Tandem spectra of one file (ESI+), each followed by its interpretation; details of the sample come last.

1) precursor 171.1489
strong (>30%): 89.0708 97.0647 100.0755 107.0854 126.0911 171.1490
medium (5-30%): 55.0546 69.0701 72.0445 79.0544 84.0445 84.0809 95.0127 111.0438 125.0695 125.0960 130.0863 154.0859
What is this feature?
Ion C9H19N2O+, likely [M+H]+ of C9H18N2O; structure open. Retention time: 2.0 min.
Annotated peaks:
- m/z 171.1490 C9H19N2O+ precursor
- m/z 126.0911 C7H12NO+ (C2H7N lost)
- m/z 125.0960 C8H13O+ (CH6N2 lost)
- m/z 107.0854 C8H11+ (CH8N2O lost)
- m/z 100.0755 C5H10NO+ (C4H9N lost)
- m/z 97.0647 C6H9O+ (C3H10N2 lost)
- m/z 89.0708 C3H9N2O+ (C6H10 lost)
- m/z 84.0809 C5H10N+ (C4H9NO lost)
- m/z 84.0445 C4H6NO+ (C5H13N lost)
- m/z 79.0544 C6H7+ (C3H12N2O lost)
- m/z 72.0445 C3H6NO+ (C6H13N lost)
- m/z 69.0701 C5H9+
- m/z 55.0546 C4H7+

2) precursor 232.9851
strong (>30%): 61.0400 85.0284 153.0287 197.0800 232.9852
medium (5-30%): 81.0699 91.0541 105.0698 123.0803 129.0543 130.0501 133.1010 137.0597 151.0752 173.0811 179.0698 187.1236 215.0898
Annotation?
Mass differences fit SO3 to 153.0287. By mass alone: 153.0287 C6H5N2O3+, 85.0284 C4H5O2+. Retention time: 2.0 min.

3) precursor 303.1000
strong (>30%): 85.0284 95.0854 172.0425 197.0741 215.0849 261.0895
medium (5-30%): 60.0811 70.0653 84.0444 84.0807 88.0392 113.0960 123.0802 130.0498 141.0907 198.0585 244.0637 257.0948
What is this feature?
Ion C12H19N2O5S+, likely [M+H]+ of C12H18N2O5S; structure open. Class: Carboxylic acids and derivatives. Retention time: 2.0 min.
Annotated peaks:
- m/z 261.0895 C10H17N2O4S+ (C2H2O lost)
- m/z 257.0948 C11H17N2O3S+ (CH2O2 lost)
- m/z 244.0637 C10H14NO4S+ (C2H5NO lost)
- m/z 215.0849 C9H15N2O2S+ (C3H4O3 lost)
- m/z 198.0585 C9H12NO2S+
- m/z 197.0741 C9H13N2OS+
- m/z 172.0425 C7H10NO2S+
- m/z 141.0907 C8H13O2+
- m/z 130.0498 C5H8NO3+
- m/z 123.0802 C8H11O+
- m/z 113.0960 C7H13O+
- m/z 95.0854 C7H11+
- m/z 88.0392 C3H6NO2+
- m/z 85.0284 C4H5O2+
- m/z 84.0807 C5H10N+
- m/z 84.0444 C4H6NO+
- m/z 70.0653 C4H8N+
- m/z 60.0811 C3H10N+

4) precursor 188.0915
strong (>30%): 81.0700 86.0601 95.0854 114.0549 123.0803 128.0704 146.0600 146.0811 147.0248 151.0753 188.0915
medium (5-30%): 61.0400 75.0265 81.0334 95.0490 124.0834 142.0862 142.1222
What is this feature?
Ion C8H14NO4+, likely [M+H]+ of C8H13NO4; structure open. Retention time: 2.0 min.
Annotated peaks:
- m/z 188.0915 C8H14NO4+ precursor
- m/z 146.0811 C6H12NO3+ (C2H2O lost)
- m/z 142.0862 C7H12NO2+ (CH2O2 lost)
- m/z 128.0704 C6H10NO2+ (C2H4O2 lost)
- m/z 114.0549 C5H8NO2+ (C3H6O2 lost)
- m/z 95.0854 C7H11+ (CH3NO4 lost)
- m/z 95.0490 C6H7O+ (C2H7NO3 lost)
- m/z 86.0601 C4H8NO+
- m/z 81.0700 C6H9+
- m/z 81.0334 C5H5O+

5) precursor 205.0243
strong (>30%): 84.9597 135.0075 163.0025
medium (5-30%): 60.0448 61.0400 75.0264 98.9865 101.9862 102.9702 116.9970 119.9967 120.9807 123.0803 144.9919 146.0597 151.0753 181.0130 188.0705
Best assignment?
Probably not a sample metabolite as such: calcium adduct ion, CaC3H9N4O4+. Retention time: 2.0 min.

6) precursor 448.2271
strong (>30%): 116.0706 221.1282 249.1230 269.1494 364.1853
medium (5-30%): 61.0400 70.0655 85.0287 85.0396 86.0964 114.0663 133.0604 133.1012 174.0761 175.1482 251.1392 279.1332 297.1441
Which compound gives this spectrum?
Ion C19H34N3O9+, likely [M+H]+ of C19H33N3O9; structure open. Retention time: 2.0 min.
Possible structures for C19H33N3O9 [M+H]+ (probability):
- CC(C)CC(NC(=O)CNCC(=O)C(O)C(O)C(O)CO)C(=O)N1CCCC1C(=O)O (in silico): 12%
- CCC(C)C(NC(=O)CNCC(=O)C(O)C(O)C(O)CO)C(=O)N1CCCC1C(=O)O (in silico): 5%
- none of these: 83%
Annotated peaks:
- m/z 364.1853 C18H26N3O5+ (CH8O4 lost)
- m/z 297.1441 C14H21N2O5+
- m/z 269.1494 C13H21N2O4+
- m/z 251.1392 C13H19N2O3+
- m/z 221.1282 C12H17N2O2+
- m/z 175.1482 C13H19+
- m/z 174.0761 C7H12NO4+
- m/z 133.1012 C10H13+
- m/z 133.0604 C4H9N2O3+
- m/z 116.0706 C5H10NO2+
- m/z 114.0663 C4H8N3O+
- m/z 86.0964 C5H12N+
- m/z 85.0396 C3H5N2O+
- m/z 85.0287 C4H5O2+
- m/z 70.0655 C4H8N+

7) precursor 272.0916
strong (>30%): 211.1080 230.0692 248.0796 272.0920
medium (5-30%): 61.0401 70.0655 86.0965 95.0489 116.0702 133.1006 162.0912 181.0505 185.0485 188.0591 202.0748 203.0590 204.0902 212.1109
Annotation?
Best ion formula, uncertain: C10H19NNaO4S+. Another ion of the same compound would help confirm this. Much of the strong signal is not assigned to this ion. Retention time: 2.0 min.

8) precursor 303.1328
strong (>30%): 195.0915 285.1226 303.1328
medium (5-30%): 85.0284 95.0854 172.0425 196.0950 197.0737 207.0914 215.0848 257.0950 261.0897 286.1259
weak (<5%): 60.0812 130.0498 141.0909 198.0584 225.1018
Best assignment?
Mass differences fit H2O to 285.1226. Candidate ion formulas, none certain: C16H19N2O4+ (66% of fragment height). Top candidate: [M+H]+ of C16H18N2O4. If C16H19N2O4+: main product ions: 285.1226 C16H17N2O3+, 225.1018 C14H13N2O+, 207.0914 C14H11N2+, 195.0915 C13H11N2+, 141.0909 C8H13O2+, 130.0498 C5H8NO3+, 95.0854 C7H11+, 85.0284 C4H5O2+, 60.0812 C3H10N+. Retention time: 2.1 min.

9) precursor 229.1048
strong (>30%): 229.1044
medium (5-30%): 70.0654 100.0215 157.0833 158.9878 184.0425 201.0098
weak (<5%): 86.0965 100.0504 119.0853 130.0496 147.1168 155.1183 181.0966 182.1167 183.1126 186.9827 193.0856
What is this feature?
By mass alone: 155.1183 C8H15N2O+, 119.0853 C9H11+, 100.0504 C3H6N3O+, 86.0965 C5H12N+, 70.0654 C4H8N+. Retention time: 2.1 min.

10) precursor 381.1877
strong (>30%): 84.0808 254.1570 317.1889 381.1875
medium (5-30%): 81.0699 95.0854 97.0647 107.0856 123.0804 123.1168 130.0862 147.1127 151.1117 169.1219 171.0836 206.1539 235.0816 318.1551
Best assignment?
By mass alone: 151.1117 C10H15O+, 147.1127 C6H15N2O2+, 130.0862 C6H12NO2+, 123.1168 C9H15+, 123.0804 C8H11O+, 107.0856 C8H11+, 97.0647 C6H9O+, 95.0854 C7H11+, 84.0808 C5H10N+, 81.0699 C6H9+. Candidate ion formulas, none certain: C16H33N2O4S2+ (97% of fragment height). Retention time: 2.1 min.

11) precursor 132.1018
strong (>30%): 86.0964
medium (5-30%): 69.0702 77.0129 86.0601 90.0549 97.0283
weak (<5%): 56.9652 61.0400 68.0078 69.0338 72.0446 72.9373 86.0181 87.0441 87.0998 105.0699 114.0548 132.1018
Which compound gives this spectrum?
Ion C6H14NO2+, likely [M+H]+ of C6H13NO2; structure open. A better scan would help confirm this. Retention time: 2.1 min.
Annotated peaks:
- m/z 132.1018 C6H14NO2+ precursor
- m/z 90.0549 C3H8NO2+ (C3H6 lost)
- m/z 86.0964 C5H12N+ (CH2O2 lost)
- m/z 86.0601 C4H8NO+ (C2H6O lost)
- m/z 69.0702 C5H9+ (CH5NO2 lost)
- m/z 69.0338 C4H5O+ (C2H9NO lost)

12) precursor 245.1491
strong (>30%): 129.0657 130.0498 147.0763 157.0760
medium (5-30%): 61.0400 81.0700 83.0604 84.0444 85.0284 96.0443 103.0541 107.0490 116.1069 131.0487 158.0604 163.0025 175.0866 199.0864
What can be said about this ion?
Tentatively isocaproylglutamine, CC(C)CCC(=O)NC(CCC(N)=O)C(=O)O (C11H20N2O4, [M+H]+). Class: Carboxylic acids and derivatives. Retention time: 2.1 min.
Possible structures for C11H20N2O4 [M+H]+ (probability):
- isocaproylglutamine, CC(C)CCC(=O)NC(CCC(N)=O)C(=O)O: 61%
- hexanoylglutamine, CCCCCC(=O)NC(CCC(N)=O)C(=O)O: 17%
- none of these: 22%
Annotated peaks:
- m/z 175.0866 C10H11N2O+ (CH10O3 lost)
- m/z 157.0760 C10H9N2+ (CH12O4 lost)
- m/z 147.0763 C5H11N2O3+ (C6H10O lost)
- m/z 131.0487 C9H7O+
- m/z 130.0498 C5H8NO3+
- m/z 129.0657 C5H9N2O2+
- m/z 116.1069 C6H14NO+
- m/z 107.0490 C7H7O+
- m/z 103.0541 C8H7+
- m/z 96.0443 C5H6NO+
- m/z 85.0284 C4H5O2+
- m/z 84.0444 C4H6NO+
- m/z 83.0604 C4H7N2+
- m/z 81.0700 C6H9+

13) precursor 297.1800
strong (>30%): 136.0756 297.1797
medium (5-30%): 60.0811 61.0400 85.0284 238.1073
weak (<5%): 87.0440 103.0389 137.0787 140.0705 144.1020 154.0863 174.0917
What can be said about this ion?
By mass alone: 136.0756 C8H10NO+, 85.0284 C4H5O2+, 60.0811 C3H10N+. Candidate ion formulas, none certain: C15H25N2O4+ (82% of fragment height). Retention time: 2.1 min.

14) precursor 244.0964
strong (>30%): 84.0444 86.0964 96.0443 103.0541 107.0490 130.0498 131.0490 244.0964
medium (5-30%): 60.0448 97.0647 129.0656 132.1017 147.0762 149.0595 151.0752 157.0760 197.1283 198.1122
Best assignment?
Ion C14H14NO3+, likely [M]+ of C14H14NO3; structure open. Retention time: 2.1 min.
Possible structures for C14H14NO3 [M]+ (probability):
- 2-(3-hydroxypyridin-1-ium-1-yl)-3-phenylpropanoate, O=C(O)C(Cc1ccccc1)[n+]1cccc(O)c1: 46%
- none of these: 54%
Annotated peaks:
- m/z 244.0964 C14H14NO3+ precursor
- m/z 151.0752 C9H11O2+ (C5H3NO lost)
- m/z 149.0595 C9H9O2+ (C5H5NO lost)
- m/z 131.0490 C9H7O+
- m/z 130.0498 C5H8NO3+
- m/z 107.0490 C7H7O+
- m/z 103.0541 C8H7+
- m/z 97.0647 C6H9O+
- m/z 96.0443 C5H6NO+
- m/z 84.0444 C4H6NO+
- m/z 60.0448 C2H6NO+

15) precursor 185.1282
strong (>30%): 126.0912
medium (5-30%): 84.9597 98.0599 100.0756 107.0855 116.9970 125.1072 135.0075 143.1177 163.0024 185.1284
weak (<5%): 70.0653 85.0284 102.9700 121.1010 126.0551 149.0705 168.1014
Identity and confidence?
Ion C9H17N2O2+, likely [M+H]+ of C9H16N2O2; structure open. Retention time: 2.1 min.
Possible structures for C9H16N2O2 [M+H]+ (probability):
- N-[3-(2-oxopyrrolidin-1-yl)propyl]acetamide, CC(=O)NCCCN1CCCC1=O: 46%
- none of these: 54%
Annotated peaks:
- m/z 185.1284 C9H17N2O2+ precursor
- m/z 143.1177 C7H15N2O+ (C2H2O lost)
- m/z 126.0912 C7H12NO+ (C2H5NO lost)
- m/z 126.0551 C6H8NO2+ (C3H9N lost)
- m/z 125.1072 C7H13N2+ (C2H4O2 lost)
- m/z 107.0855 C8H11+ (CH6N2O2 lost)
- m/z 100.0756 C5H10NO+ (C4H7NO lost)
- m/z 98.0599 C5H8NO+ (C4H9NO lost)
- m/z 85.0284 C4H5O2+

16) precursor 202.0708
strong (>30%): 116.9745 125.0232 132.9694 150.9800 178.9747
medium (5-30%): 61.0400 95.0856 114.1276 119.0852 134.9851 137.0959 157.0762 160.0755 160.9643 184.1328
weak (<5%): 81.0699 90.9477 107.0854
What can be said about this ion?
Best ion formula, uncertain: C8H12NO5+. This spectrum alone may not be enough to confirm it. Much of the strong signal is not assigned to this ion. Retention time: 2.1 min.

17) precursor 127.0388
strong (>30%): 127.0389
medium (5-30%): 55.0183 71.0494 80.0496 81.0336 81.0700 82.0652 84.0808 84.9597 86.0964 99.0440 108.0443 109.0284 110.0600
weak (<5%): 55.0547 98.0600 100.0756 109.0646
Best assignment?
Mass differences fit H2O to 109.0284, CO to 99.0440, CH2O2 to 81.0336. By mass alone: 109.0284 C6H5O2+, 99.0440 C5H7O2+, 81.0336 C5H5O+, 71.0494 C4H7O+, 55.0547 C4H7+, 55.0183 C3H3O+. Retention time: 2.1 min.

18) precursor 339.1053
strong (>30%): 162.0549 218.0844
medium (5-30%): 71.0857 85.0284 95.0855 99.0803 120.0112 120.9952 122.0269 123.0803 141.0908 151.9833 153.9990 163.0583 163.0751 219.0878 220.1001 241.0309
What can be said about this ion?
Tentatively CCCCCC(=O)NC(CSSCC(N)C(=O)O)C(=O)O (C12H22N2O5S2, [M+H]+). Class: Carboxylic acids and derivatives. Retention time: 2.1 min.
Possible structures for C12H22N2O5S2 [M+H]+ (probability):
- CCCCCC(=O)NC(CSSCC(N)C(=O)O)C(=O)O: 59%
- none of these: 41%
Annotated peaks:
- m/z 241.0309 C6H13N2O4S2+ (C6H10O lost)
- m/z 220.1001 C9H18NO3S+
- m/z 218.0844 C9H16NO3S+
- m/z 163.0751 C10H11O2+
- m/z 162.0549 C9H8NO2+
- m/z 153.9990 C3H8NO2S2+
- m/z 151.9833 C3H6NO2S2+
- m/z 141.0908 C8H13O2+
- m/z 123.0803 C8H11O+
- m/z 122.0269 C3H8NO2S+
- m/z 120.9952 C3H5O3S+
- m/z 120.0112 C3H6NO2S+
- m/z 99.0803 C6H11O+
- m/z 95.0855 C7H11+
- m/z 85.0284 C4H5O2+
- m/z 71.0857 C5H11+

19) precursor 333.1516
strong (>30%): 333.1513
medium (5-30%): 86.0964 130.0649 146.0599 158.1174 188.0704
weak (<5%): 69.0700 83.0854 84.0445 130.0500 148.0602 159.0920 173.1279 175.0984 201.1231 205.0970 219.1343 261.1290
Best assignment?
By mass alone: 158.1174 C8H16NO2+, 130.0649 C9H8N+, 130.0500 C5H8NO3+, 86.0964 C5H12N+, 84.0445 C4H6NO+, 83.0854 C6H11+, 69.0700 C5H9+. Retention time: 2.2 min.

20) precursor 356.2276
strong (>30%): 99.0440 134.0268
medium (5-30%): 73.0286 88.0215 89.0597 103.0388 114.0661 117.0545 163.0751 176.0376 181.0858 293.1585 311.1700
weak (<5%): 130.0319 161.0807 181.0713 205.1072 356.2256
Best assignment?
Best ion formula, uncertain: C15H34NO8+. Retention time: 2.2 min.
Annotated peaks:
- m/z 356.2256 C15H34NO8+ precursor
- m/z 311.1700 C13H27O8+ (C2H7N lost)
- m/z 293.1585 C13H25O7+ (C2H9NO lost)
- m/z 181.0858 C10H13O3+
- m/z 163.0751 C10H11O2+
- m/z 161.0807 C7H13O4+
- m/z 117.0545 C5H9O3+
- m/z 103.0388 C4H7O3+
- m/z 99.0440 C5H7O2+
- m/z 89.0597 C4H9O2+
- m/z 73.0286 C3H5O2+

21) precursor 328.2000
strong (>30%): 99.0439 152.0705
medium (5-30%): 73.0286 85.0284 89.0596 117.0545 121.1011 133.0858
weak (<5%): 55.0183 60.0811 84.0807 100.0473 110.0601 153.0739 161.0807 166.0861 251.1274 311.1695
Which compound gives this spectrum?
By mass alone: 152.0705 C8H10NO2+, 133.0858 C6H13O3+, 121.1011 C9H13+, 117.0545 C5H9O3+, 99.0439 C5H7O2+, 89.0596 C4H9O2+, 85.0284 C4H5O2+, 73.0286 C3H5O2+. Retention time: 2.2 min.

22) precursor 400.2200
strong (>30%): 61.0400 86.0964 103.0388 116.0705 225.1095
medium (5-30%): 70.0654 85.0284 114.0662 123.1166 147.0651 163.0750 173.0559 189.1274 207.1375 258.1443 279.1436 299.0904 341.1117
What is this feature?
Probably not a sample metabolite as such: magnesium adduct ion, MgC18H34NO7+. Retention time: 2.2 min.

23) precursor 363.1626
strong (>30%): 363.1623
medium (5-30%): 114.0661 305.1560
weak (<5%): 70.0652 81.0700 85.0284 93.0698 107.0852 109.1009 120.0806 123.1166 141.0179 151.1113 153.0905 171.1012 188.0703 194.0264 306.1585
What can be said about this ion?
By mass alone: 123.1166 C9H15+, 120.0806 C8H10N+, 114.0661 C4H8N3O+, 109.1009 C8H13+, 107.0852 C8H11+, 93.0698 C7H9+, 85.0284 C4H5O2+, 81.0700 C6H9+, 70.0652 C4H8N+. Retention time: 2.2 min.

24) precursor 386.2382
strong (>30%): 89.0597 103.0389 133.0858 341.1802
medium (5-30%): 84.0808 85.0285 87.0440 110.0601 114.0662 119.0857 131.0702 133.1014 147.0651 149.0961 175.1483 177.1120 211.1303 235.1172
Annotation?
Probably not a sample metabolite as such: magnesium adduct ion, MgC18H36NO6+. Retention time: 2.2 min.

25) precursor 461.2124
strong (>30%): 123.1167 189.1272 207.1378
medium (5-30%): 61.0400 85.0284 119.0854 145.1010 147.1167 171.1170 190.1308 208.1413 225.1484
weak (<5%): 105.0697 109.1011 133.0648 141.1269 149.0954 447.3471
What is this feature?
Candidate ion formulas, none certain: C20H33N2O10+ (97% of fragment height). If C20H33N2O10+: assigned ions: 225.1484 C13H21O3+, 207.1378 C13H19O2+, 189.1272 C13H17O+, 171.1170 C13H15+, 147.1167 C11H15+, 145.1010 C11H13+, 123.1167 C9H15+, 119.0854 C9H11+, 109.1011 C8H13+, 85.0284 C4H5O2+. Retention time: 2.2 min.

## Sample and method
Species: Homo sapiens
Mass spectrometer: Q Exactive
Preparation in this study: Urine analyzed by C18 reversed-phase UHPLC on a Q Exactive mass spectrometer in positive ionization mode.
Sample metadata: method: C18 RP-UHPLC positive mode, Q Exactive; clinical group: type 1 diabetes; material: urine
Study: SEED Grants - - Urine
Repository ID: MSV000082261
